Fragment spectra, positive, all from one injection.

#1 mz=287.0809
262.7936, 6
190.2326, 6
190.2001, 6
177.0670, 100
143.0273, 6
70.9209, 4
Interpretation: Best ion formula, uncertain: C9H21O6P2+. This scan alone may not settle the call. Retention 207 s.
Structure candidates for C9H20O6P2 [M+H]+, most likely first: 0.24 CCC1(COP(C)(=O)OC)COP(C)(=O)OC1; 0.76 other
Annotated peaks: 177.0670 C7H14O3P+ (loss of C2H7O3P)

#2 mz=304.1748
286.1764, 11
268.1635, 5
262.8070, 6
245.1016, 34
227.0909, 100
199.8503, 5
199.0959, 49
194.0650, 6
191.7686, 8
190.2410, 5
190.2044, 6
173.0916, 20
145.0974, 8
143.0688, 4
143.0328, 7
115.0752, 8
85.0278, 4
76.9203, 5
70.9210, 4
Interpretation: Best ion formula, uncertain: C14H26NO6+. Retention 254 s.
Annotated peaks: 85.0278 C4H5O2+; 115.0752 C6H11O2+ (loss of C8H15NO4); 194.0650 C6H12NO6+ (loss of C8H14); 199.0959 C10H15O4+ (loss of C4H11NO2); 227.0909 C11H15O5+ (loss of C3H11NO); 245.1016 C11H17O6+ (loss of C3H9N)

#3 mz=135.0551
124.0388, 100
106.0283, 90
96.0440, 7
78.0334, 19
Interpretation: Likely formula C7H6N2O ([M+H]+, ion C7H7N2O+). This scan alone may not settle the call. Retention 246 s.
Annotated peaks: 78.0334 C5H4N+ (loss of C2H3NO); 96.0440 C5H6NO+ (loss of C2HN); 106.0283 C6H4NO+ (loss of CH3N)

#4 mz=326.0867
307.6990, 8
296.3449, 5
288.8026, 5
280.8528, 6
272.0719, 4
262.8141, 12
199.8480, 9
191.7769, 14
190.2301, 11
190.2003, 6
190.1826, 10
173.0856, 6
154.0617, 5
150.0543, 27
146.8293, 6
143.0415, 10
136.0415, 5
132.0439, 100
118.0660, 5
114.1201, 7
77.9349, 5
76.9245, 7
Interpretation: Best ion formula, uncertain: C14H16NO8+. Retention 231 s.
Structure candidates for C14H15NO8 [M+H]+, most likely first: 0.12 Dihyroxy-1H-indole glucuronide I, O=C(O)C1OC(Oc2cc3[nH]ccc3cc2O)C(O)C(O)C1O; 0.88 other
Annotated peaks: 132.0439 C8H6NO+ (loss of C6H10O7); 150.0543 C8H8NO2+ (loss of C6H8O6)

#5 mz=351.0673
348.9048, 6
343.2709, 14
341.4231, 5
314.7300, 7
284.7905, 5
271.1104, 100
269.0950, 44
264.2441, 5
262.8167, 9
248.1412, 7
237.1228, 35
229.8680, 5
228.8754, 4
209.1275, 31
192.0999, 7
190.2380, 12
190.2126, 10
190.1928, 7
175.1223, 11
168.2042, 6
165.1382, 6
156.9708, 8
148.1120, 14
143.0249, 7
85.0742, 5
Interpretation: Best ion formula, uncertain: C12H19N2O6S2+. Retention 280 s.
Annotated peaks: 148.1120 C10H14N+; 156.9708 C4HN2O3S+ (loss of C8H18O3S); 165.1382 C10H17N2+ (loss of C2H2O6S2); 175.1223 C11H15N2+ (loss of CH4O6S2); 209.1275 C11H17N2O2+ (loss of CH2O4S2); 237.1228 C12H17N2O3+ (loss of H2O3S2); 269.0950 C12H17N2O3S+ (loss of H2O3S); 271.1104 C12H19N2O3S+ (loss of SO3)

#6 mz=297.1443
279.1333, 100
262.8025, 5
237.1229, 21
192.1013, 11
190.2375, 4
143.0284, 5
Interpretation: Likely formula C14H20N2O5 ([M+H]+, ion C14H21N2O5+). Retention 256 s.
Annotated peaks: 192.1013 C11H14NO2+ (loss of C3H7NO3); 237.1229 C12H17N2O3+ (loss of C2H4O2); 279.1333 C14H19N2O4+ (loss of H2O)

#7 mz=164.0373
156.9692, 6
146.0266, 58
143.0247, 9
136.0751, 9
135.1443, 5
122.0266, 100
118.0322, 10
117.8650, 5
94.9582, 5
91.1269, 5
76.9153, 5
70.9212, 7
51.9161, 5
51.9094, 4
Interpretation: Likely formula C5H9NO3S ([M+H]+, ion C5H10NO3S+). This scan alone may not settle the call. Retention 273 s.
Structure candidates for C5H9NO3S [M+H]+, most likely first: 0.34 N-acetyl-l-cysteine, CC(=O)NC(CS)C(=O)O; 0.66 other
Annotated peaks: 118.0322 C4H8NOS+ (loss of CH2O2); 122.0266 C3H8NO2S+ (loss of C2H2O); 146.0266 C5H8NO2S+ (loss of H2O)

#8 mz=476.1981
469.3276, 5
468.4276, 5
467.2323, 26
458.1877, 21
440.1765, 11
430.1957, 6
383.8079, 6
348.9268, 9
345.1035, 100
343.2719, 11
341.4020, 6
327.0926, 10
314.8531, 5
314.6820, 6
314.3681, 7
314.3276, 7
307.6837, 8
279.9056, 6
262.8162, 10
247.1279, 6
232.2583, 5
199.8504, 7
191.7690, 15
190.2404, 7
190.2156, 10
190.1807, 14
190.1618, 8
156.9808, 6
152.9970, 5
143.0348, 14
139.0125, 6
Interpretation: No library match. Formula: undetermined. Losses from the precursor: H2O to 458.1877, 2 H2O to 440.1765. Retention 214 s.

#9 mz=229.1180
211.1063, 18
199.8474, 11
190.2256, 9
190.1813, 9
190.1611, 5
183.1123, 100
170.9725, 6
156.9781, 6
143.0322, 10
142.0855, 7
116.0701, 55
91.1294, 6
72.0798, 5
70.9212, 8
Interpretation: Likely formula C10H16N2O4 ([M+H]+, ion C10H17N2O4+). Retention 233 s.
Structure candidates for C10H16N2O4 [M+H]+, most likely first: 0.29 Pyroglutamylvaline, CC(C)C(NC(=O)C1CCC(=O)N1)C(=O)O; 0.11 3-(3,6-dioxo-5-propan-2-ylpiperazin-2-yl)propanoic acid, CC(C)C1NC(=O)C(CCC(=O)O)NC1=O; 0.60 other
Annotated peaks: 72.0798 C4H10N+ (loss of C6H7NO4); 116.0701 C5H10NO2+ (loss of C5H7NO2); 142.0855 C7H12NO2+ (loss of C3H5NO2); 183.1123 C9H15N2O2+ (loss of CH2O2); 211.1063 C10H15N2O3+ (loss of H2O)

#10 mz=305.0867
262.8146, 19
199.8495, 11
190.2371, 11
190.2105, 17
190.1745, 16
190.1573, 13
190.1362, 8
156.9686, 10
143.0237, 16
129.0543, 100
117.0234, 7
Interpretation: Best ion formula, uncertain: C12H17O9+. This ion alone may not settle the call. Much of the strong signal is not assigned to this ion. Retention 189 s.

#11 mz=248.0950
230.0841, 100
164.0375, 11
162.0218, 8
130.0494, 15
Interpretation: Likely formula C10H17NO4S ([M+H]+, ion C10H18NO4S+). Retention 248 s.
Structure candidates for C10H17NO4S [M+H]+, most likely first: 0.12 CCCC1=NC2C(OC(CO)C(O)C2O)S1; 0.04 1-(1,1-dioxothiolan-3-yl)piperidine-4-carboxylic acid, O=C(O)C1CCN(C2CCS(=O)(=O)C2)CC1; 0.84 other
Annotated peaks: 130.0494 C5H8NO3+ (loss of C5H10OS); 162.0218 C5H8NO3S+ (loss of C5H10O); 164.0375 C5H10NO3S+ (loss of C5H8O); 230.0841 C10H16NO3S+ (loss of H2O)

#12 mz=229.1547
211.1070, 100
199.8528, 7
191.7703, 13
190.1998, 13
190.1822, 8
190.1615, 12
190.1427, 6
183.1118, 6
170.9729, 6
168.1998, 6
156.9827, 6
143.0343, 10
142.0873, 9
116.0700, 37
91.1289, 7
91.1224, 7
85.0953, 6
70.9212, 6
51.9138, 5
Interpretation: Best ion formula, uncertain: C11H21N2O3+. This scan alone may not settle the call. Much of the strong signal is not assigned to this ion. Retention 214 s.

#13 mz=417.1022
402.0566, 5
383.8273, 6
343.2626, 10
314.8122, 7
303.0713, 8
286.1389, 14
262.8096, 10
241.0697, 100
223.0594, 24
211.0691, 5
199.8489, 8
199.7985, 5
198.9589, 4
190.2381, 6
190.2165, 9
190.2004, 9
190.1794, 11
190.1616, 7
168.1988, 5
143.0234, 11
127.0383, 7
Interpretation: Best ion formula, uncertain: C17H21O12+. Retention 234 s.
Annotated peaks: 127.0383 C6H7O3+; 223.0594 C11H11O5+ (loss of C6H10O7); 241.0697 C11H13O6+ (loss of C6H8O6); 303.0713 C12H15O9+ (loss of C5H6O3)

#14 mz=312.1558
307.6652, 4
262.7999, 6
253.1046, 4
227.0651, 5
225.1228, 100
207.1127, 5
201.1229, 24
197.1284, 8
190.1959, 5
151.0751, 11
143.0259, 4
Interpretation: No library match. Ranked ion formulas (unconfirmed): C14H22N3O5+ 0.31. Retention 260 s.

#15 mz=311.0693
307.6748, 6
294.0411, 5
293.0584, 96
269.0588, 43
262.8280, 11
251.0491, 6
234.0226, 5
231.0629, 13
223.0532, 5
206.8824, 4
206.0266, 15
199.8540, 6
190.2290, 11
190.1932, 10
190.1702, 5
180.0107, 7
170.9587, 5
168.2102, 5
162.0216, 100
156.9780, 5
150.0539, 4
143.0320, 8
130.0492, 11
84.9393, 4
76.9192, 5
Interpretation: Likely formula C13H14N2O5S ([M+H]+, ion C13H15N2O5S+). Class: Carboxylic acids and derivatives. Retention 263 s.
Annotated peaks: 130.0492 C5H8NO3+ (loss of C8H7NO2S); 150.0539 C8H8NO2+ (loss of C5H7NO3S); 162.0216 C5H8NO3S+ (loss of C8H7NO2); 180.0107 C8H6NO2S+ (loss of C5H9NO3); 206.0266 C10H8NO2S+ (loss of C3H7NO3); 223.0532 C10H11N2O2S+ (loss of C3H4O3); 269.0588 C11H13N2O4S+ (loss of C2H2O); 293.0584 C13H13N2O4S+ (loss of H2O)

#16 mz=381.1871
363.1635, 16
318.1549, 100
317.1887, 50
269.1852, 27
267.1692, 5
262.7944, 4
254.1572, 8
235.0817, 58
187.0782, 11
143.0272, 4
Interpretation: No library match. Ranked ion formulas (unconfirmed): C16H33N2O4S2+ 0.58. Top candidate: [M+H]+ of C16H32N2O4S2. Assuming C16H33N2O4S2+: main product ions: 318.1549 C15H28NO2S2+, 317.1887 C15H29N2O3S+, 269.1852 C14H25N2O3+, 267.1692 C14H23N2O3+, 254.1572 C14H24NOS+, 235.0817 C10H19O2S2+, 187.0782 C9H15O2S+. Retention 278 s.

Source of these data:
Species: Homo sapiens
MS platform: LTQ Orbitrap
Study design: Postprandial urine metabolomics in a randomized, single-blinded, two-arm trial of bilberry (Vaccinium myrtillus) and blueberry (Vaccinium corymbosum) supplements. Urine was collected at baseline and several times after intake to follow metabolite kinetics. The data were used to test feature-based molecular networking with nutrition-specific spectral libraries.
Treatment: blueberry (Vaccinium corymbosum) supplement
Method: positive ionization, DDA, LTQ Orbitrap
Material: urine
Time: 24 h
Project: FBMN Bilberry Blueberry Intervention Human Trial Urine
